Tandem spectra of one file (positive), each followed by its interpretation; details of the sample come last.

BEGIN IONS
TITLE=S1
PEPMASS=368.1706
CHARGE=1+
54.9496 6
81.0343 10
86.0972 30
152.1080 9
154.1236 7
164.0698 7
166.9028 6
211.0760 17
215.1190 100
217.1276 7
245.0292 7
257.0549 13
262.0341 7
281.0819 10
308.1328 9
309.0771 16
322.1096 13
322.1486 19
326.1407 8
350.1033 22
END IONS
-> Low-mass fragments fit 154.1236 C9H16NO+, 152.1080 C9H14NO+, 86.0972 C5H12N+, 81.0343 C5H5O+. Commonly read as 86.0972 (leucine or isoleucine immonium), though other structures fit. No confident formula. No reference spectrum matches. RT 675 s.

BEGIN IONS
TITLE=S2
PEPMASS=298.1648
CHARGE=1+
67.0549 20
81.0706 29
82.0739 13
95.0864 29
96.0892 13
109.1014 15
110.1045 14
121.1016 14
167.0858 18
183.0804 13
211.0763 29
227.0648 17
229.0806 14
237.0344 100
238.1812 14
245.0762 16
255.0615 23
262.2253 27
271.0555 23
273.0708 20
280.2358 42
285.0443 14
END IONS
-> Losses from the precursor: C8H13NO5 to 95.0864. Low-mass fragments fit 121.1016 C9H13+, 109.1014 C8H13+, 95.0864 C7H11+, 81.0706 C6H9+, 67.0549 C5H7+. No confident formula. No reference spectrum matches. RT 678 s.

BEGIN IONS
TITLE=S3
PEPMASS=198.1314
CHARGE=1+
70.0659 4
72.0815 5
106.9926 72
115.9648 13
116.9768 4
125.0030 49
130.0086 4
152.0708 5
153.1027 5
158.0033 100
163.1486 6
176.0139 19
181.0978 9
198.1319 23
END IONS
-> Low-mass fragments fit 72.0815 C4H10N+. No confident formula. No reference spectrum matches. RT 679 s.

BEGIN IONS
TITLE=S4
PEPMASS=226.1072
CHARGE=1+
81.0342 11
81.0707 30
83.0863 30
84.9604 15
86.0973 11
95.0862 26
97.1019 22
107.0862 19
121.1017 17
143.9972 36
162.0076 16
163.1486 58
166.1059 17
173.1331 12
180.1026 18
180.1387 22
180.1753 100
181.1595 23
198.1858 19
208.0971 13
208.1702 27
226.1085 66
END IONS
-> Tentative composition C11H16NO4+. This ion alone may not settle the call. RT 679 s.

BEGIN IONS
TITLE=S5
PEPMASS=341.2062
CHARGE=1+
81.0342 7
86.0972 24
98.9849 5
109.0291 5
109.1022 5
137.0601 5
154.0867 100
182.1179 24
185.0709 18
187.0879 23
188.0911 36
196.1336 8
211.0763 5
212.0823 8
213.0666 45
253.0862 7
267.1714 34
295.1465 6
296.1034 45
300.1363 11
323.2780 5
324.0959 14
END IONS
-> Low-mass fragments fit 154.0867 C8H12NO2+, 86.0972 C5H12N+, 81.0342 C5H5O+. Commonly read as 86.0972 (leucine or isoleucine immonium), though other structures fit. No confident formula. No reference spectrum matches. RT 677 s.

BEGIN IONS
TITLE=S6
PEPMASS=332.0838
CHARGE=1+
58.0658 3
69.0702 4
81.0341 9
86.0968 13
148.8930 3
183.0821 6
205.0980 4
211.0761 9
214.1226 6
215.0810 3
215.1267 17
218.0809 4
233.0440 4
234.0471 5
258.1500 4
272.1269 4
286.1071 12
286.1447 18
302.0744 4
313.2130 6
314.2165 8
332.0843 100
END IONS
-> Losses from the precursor: CH2O to 302.0744. Low-mass fragments fit 86.0968 C5H12N+, 81.0341 C5H5O+, 69.0702 C5H9+, 58.0658 C3H8N+. Commonly read as 86.0968 (leucine or isoleucine immonium), though other structures fit. No confident formula. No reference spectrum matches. RT 679 s.

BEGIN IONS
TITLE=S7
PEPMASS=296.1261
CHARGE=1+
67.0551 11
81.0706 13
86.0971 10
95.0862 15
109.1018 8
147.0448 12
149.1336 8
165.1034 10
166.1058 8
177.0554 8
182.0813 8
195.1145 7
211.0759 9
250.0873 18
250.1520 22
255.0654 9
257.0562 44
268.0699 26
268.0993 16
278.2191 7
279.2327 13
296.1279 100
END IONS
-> Composition C16H19NNaO3+; not identified further. This ion alone may not settle the call. RT 678 s.

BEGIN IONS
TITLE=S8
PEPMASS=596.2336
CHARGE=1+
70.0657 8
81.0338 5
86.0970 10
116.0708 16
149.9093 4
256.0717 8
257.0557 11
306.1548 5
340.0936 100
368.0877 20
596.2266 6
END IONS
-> Low-mass fragments fit 116.0708 C5H10NO2+, 86.0970 C5H12N+, 81.0338 C5H5O+, 70.0657 C4H8N+. No confident formula. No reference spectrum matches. RT 678 s.

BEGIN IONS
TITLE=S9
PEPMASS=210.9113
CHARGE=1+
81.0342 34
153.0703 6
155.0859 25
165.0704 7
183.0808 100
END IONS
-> No confident formula. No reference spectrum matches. RT 676 s.

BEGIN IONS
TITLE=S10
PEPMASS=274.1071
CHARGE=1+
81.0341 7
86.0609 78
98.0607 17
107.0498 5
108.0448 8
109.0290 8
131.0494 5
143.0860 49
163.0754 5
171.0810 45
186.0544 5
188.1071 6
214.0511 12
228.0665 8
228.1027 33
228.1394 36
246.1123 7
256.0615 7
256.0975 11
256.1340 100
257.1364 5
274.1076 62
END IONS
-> Ion C15H16NO4+, likely [M+H]+ of C15H15NO4; structure open. (p = 0.82). RT 676 s.
Peaks:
- 81.0341 = C5H5O+
- 86.0609 = C4H8NO+
- 98.0607 = C5H8NO+
- 107.0498 = C7H7O+
- 108.0448 = C6H6NO+
- 109.0290 = C6H5O2+
- 131.0494 = C9H7O+
- 143.0860 = C11H11+
- 163.0754 = C10H11O2+
- 171.0810 = C12H11O+
- 188.1071 = C12H14NO+ loss of C3H2O3
- 214.0511 = C12H8NO3+ loss of C3H8O
- 228.0665 = C13H10NO3+ loss of C2H6O
- 228.1027 = C14H14NO2+ loss of CH2O2
- 256.0975 = C15H14NO3+ loss of H2O
- 274.1076 = C15H16NO4+ precursor

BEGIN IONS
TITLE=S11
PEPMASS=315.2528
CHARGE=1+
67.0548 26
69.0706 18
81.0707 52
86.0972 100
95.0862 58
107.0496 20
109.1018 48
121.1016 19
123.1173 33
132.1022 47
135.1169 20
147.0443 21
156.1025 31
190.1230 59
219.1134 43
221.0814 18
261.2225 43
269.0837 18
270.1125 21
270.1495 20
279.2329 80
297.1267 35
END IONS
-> Losses from the precursor: 2 H2O to 279.2329, 3 H2O to 261.2225. Low-mass fragments fit 123.1173 C9H15+, 109.1018 C8H13+, 107.0496 C7H7O+, 95.0862 C7H11+, 86.0972 C5H12N+, 81.0707 C6H9+, 69.0706 C5H9+, 67.0548 C5H7+. Commonly read as 86.0972 (leucine or isoleucine immonium), though other structures fit. No confident formula. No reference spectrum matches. RT 677 s.

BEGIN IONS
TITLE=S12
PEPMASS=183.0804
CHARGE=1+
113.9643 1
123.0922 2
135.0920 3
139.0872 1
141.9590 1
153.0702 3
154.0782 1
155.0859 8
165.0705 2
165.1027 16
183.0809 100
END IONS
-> Composition C13H11O+; not identified further. May be an in-source fragment. RT 680 s.

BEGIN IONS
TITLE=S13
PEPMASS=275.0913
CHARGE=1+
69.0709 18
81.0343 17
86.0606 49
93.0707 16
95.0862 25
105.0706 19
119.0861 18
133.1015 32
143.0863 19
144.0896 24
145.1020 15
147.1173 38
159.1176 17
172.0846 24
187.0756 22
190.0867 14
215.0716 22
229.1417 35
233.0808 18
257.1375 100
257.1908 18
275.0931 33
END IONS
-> Tentative composition C15H15O5+. RT 677 s.

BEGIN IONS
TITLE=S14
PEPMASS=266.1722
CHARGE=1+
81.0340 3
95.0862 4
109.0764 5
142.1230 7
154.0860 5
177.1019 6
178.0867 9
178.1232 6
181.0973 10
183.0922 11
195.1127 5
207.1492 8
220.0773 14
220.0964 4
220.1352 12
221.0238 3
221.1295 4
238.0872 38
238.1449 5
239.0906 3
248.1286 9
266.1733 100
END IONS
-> Composition C13H25NNaO3+; not identified further. This ion alone may not settle the call. RT 680 s.

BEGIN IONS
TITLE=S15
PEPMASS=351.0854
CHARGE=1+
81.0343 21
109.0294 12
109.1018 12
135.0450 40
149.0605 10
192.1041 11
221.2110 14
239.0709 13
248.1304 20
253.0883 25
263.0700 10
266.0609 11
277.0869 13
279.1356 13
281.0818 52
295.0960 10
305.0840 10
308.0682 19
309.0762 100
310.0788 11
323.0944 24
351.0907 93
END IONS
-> Tentative composition C20H15O6+. (p = 0.59). RT 681 s.
Peaks:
- 81.0343 = C5H5O+
- 109.0294 = C6H5O2+
- 135.0450 = C8H7O2+
- 149.0605 = C9H9O2+
- 239.0709 = C15H11O3+
- 277.0869 = C18H13O3+ loss of C2H2O3
- 281.0818 = C17H13O4+ loss of C3H2O2
- 309.0762 = C18H13O5+ loss of C2H2O
- 351.0907 = C20H15O6+ precursor

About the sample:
Source given for the study: cereal vinegar sediment (food)
Mass spectrometer: Q Exactive HF-X
Preparation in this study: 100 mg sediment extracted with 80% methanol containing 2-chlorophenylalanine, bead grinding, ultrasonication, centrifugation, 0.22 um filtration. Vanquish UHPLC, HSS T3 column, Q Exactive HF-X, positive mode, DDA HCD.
Run details: extract: 80% methanol; material: cereal vinegar sediment; method: positive mode, HSS T3, Q Exactive HF-X
Data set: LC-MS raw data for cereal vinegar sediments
